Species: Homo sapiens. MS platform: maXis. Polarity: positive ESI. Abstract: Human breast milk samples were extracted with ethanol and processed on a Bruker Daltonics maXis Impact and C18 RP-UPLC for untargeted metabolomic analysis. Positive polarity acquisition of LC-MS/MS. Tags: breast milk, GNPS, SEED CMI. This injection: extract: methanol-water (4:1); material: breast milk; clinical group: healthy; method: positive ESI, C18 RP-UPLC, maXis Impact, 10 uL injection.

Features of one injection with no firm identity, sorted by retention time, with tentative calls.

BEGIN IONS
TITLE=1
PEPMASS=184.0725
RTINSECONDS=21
80.974 3
86.102 4
91.058 7
95.048 4
98.091 4
98.983 100 H4O4P+
107.050 5
119.052 9
119.087 4
123.045 7
125.000 56 C2H6O4P+
126.094 4
184.074 21 precursor
END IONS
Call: Composition C5H15NO4P+; not identified further. A better scan would help confirm this.

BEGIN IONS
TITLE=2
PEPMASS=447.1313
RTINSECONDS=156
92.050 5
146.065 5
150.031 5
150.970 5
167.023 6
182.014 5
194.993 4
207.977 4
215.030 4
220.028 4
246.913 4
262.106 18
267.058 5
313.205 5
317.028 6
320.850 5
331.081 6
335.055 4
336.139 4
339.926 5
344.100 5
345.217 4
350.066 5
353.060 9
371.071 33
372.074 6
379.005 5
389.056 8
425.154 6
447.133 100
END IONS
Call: Composition C18H24N4NaO6S+; not identified further. Another ion of the same compound would help confirm this.

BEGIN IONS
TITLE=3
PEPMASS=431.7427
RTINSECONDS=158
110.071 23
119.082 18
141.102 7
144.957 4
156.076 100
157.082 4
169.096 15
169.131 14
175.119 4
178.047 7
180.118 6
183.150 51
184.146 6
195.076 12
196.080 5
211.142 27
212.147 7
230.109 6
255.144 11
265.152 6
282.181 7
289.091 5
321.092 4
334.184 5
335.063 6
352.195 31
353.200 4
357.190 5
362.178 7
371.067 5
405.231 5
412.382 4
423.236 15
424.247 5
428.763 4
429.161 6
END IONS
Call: Fragments with one fitting formula: 156.076 C6H10N3O2+, 119.082 C4H11N2O2+, 110.071 C5H8N3+.

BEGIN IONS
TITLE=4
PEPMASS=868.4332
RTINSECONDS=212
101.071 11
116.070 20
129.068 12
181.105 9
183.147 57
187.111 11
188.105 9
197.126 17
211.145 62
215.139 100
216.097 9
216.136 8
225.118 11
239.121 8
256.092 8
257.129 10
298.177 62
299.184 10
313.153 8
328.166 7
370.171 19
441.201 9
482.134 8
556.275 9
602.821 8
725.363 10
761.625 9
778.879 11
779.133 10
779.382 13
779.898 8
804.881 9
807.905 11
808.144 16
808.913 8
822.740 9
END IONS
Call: Fragments with one fitting formula: 116.070 C5H10NO2+, 101.071 C4H9N2O+.

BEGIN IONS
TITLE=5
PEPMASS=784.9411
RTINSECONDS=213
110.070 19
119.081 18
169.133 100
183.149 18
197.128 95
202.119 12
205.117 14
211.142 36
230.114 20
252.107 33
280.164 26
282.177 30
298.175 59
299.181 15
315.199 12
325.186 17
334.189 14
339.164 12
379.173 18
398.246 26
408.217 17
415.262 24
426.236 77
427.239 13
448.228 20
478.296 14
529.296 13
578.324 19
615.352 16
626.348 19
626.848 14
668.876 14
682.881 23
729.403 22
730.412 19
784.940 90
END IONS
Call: Fragments with one fitting formula: 119.081 C4H11N2O2+, 110.070 C5H8N3+.

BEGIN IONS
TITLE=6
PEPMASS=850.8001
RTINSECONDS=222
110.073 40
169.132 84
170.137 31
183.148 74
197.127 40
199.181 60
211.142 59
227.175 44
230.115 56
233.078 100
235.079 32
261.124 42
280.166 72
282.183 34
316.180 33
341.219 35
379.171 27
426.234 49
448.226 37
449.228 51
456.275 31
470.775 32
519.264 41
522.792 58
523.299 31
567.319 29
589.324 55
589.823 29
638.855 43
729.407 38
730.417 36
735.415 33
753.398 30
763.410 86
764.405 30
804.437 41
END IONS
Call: No annotation.

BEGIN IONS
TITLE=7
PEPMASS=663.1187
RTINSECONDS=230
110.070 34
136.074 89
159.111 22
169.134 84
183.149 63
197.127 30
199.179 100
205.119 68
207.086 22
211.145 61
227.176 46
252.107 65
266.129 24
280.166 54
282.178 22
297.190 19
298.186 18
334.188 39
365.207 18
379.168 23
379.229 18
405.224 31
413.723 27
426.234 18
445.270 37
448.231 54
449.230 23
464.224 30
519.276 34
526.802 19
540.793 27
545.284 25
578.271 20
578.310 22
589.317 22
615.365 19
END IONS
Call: Fragments with one fitting formula: 169.134 C9H17N2O+.

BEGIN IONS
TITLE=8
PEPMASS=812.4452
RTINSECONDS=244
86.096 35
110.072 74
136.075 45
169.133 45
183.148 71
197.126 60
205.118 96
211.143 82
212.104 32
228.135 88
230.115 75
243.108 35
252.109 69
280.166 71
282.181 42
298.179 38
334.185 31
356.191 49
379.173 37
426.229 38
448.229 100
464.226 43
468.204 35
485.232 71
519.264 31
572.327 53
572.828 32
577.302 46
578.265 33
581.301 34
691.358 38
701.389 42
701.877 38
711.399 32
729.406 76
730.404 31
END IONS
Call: Fragments with one fitting formula: 86.096 C5H12N+.

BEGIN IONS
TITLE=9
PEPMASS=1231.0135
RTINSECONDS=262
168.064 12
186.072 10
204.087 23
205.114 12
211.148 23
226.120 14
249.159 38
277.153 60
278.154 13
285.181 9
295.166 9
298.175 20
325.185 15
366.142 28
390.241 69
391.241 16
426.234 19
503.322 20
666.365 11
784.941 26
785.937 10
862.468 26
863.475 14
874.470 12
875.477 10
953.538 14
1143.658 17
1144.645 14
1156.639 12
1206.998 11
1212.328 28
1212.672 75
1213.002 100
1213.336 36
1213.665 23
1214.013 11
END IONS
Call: Losses from the precursor: H2O to 1213.002.

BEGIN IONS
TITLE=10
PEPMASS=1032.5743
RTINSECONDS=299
101.073 16
115.084 14
129.109 16
183.146 34
197.130 11
198.124 12
199.105 11
204.087 13 C8H14NO5+
211.147 16 C16H19+
212.146 12
226.120 100 C12H18O4+•
239.113 12 C9H19O7+
246.141 12 C19H18+•
297.161 17
308.187 15
323.169 25 C14H27O8+
340.199 14
342.180 14
354.181 25 C22H26O4+•
410.244 16 C26H34O4+•
436.254 57 C20H38NO9+
437.253 15 C24H37O7+
458.258 49 C19H40NO11+
459.262 22
470.247 17 C34H32NO+
487.276 11 C21H43O12+
507.220 12
511.280 21
552.319 11
616.383 11 C35H54NO8+
624.377 14 C33H54NO10+
668.396 14
740.428 12 C31H66NO18+
784.942 12
790.447 14 C35H68NO18+
893.509 14 C44H77O18+
END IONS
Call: Best ion formula, uncertain: C51H86NO20+.
